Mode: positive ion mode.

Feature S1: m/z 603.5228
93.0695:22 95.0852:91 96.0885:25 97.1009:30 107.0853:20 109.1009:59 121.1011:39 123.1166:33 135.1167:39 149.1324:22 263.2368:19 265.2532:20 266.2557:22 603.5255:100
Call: Tentative composition C39H69O4+. tR 3893 s.

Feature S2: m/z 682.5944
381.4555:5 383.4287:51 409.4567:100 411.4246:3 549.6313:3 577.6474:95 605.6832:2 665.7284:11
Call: Ion formula C41H80NO6+; adduct and structure open. This scan alone may not settle the call. Some main peaks are unassigned, so the spectrum may be mixed. tR 3898 s.

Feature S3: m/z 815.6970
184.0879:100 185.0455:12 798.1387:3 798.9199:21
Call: Likely the lipid SM 42:1;O2 (C47H95N2O6P, [M+H]+). (p = 0.75). tR 3906 s.

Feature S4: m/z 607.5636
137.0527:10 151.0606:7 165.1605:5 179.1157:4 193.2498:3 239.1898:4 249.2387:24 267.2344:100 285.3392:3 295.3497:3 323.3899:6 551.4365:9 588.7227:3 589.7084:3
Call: Ion formula C39H75O4+; adduct and structure open. This scan alone may not settle the call. tR 3907 s.

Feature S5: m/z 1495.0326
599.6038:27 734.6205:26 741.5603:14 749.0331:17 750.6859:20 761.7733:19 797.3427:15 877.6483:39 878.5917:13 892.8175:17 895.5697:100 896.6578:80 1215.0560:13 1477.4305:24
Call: Tentative composition C83H150NO17P2+. Some main peaks are unassigned, so the spectrum may be mixed. tR 3927 s.

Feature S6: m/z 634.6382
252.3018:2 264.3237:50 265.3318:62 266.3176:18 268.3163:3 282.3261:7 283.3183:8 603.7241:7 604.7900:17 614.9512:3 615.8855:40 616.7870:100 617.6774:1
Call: Tentative composition C42H82NO2+. What was isolated is the M+2 isotope of that ion. tR 3931 s.

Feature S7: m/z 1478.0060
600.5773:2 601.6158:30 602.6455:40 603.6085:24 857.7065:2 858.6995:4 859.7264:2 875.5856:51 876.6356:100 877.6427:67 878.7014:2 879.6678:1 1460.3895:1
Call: Tentative composition C81H148NaO17P2+. This scan alone may not settle the call. Some main peaks are unassigned, so the spectrum may be mixed. tR 3932 s.

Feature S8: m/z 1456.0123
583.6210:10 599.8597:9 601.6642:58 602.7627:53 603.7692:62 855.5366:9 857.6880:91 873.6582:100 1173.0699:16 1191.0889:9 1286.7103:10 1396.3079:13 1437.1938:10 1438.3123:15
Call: Tentative composition C81H149O17P2+. Another ion of the same compound would help confirm this. Some main peaks are unassigned, so the spectrum may be mixed. tR 3936 s.

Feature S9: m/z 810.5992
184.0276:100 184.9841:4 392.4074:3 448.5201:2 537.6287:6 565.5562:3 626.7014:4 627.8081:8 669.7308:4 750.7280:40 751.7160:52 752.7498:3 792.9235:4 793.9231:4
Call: Tentative composition C46H85NO8P+. Likely class: Glycerophospholipids. (p = 0.82). tR 3941 s.
Fragment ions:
- 184.9841: C3H6O7P+
- 184.0276: C8H9O3P+•

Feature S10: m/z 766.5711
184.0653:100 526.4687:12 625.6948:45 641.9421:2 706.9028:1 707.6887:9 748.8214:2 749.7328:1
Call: Tentative composition C44H81NO7P+. (p = 0.70). tR 3948 s.

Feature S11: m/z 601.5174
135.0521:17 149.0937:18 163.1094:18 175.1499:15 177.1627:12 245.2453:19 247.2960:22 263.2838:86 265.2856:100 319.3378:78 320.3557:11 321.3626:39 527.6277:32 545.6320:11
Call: Tentative composition C39H69O4+. This scan alone may not settle the call. Some main peaks are unassigned, so the spectrum may be mixed. tR 3954 s.

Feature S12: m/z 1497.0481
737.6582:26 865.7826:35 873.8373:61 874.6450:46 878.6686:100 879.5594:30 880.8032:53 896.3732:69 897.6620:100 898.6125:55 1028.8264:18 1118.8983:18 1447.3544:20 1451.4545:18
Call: Tentative composition C83H152NO17P2+. Some main peaks are unassigned, so the spectrum may be mixed. tR 3967 s.

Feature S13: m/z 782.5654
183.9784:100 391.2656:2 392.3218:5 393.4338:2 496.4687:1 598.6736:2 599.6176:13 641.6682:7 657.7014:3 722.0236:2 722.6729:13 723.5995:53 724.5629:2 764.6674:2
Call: Likely the lipid PC 36:4 (C44H80NO8P, [M+H]+). (p = 0.71). tR 3980 s.

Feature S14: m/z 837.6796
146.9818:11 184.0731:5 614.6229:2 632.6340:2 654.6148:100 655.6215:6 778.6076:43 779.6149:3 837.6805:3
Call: Likely the lipid SM 42:1;O2 (C47H95N2O6P, [M+Na]+). (p = 0.82). tR 3988 s.
Fragment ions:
- 837.6805: precursor
- 778.6076: C44H86NNaO6P+ (loss of C3H9N)
- 146.9818: C2H5NaO4P+

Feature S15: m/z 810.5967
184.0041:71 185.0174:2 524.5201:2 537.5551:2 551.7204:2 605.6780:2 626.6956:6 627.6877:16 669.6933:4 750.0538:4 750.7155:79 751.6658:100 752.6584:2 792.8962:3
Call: Tentative composition C46H85NO8P+. Some main peaks are unassigned, so the spectrum may be mixed. tR 4008 s.

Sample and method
Sample origin: Papio anubis
MS platform: LTQ Orbitrap Velos (Thermo Scientific)
Preparation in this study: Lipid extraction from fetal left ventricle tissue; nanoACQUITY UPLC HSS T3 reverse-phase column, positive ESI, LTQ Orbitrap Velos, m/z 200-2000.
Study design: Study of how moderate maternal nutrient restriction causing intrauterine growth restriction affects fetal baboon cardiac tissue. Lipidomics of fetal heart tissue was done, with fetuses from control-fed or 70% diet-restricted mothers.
Sample: material: fetal cardiac tissue
Project: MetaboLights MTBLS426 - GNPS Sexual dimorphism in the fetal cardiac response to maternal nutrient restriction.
